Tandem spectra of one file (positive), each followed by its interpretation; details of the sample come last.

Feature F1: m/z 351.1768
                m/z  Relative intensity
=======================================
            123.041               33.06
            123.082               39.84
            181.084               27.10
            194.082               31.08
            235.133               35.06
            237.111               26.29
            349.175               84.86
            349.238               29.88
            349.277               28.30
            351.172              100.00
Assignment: Low-mass fragments fit 123.082 C8H11O+. tR 561 s.

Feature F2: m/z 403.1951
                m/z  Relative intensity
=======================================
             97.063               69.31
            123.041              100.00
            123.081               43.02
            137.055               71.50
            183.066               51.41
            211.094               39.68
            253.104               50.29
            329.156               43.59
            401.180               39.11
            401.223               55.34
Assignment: Not annotated. tR 569 s.

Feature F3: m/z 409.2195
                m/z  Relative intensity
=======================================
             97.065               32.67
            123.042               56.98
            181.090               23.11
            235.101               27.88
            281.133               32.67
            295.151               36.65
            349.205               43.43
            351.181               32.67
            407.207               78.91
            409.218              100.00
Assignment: Unknown. tR 538 s.

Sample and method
Organism or sample type: Eggerthella lenta
Acquired on: maXis
Preparation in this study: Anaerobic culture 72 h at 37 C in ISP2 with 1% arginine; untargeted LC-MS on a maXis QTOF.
This injection: medium: ISP2 with 1% arginine; strain: 11C; method: maXis; setting: anaerobic, 37 C; time: 72 h
Project: UCSF E lenta cultures of 30 isolates
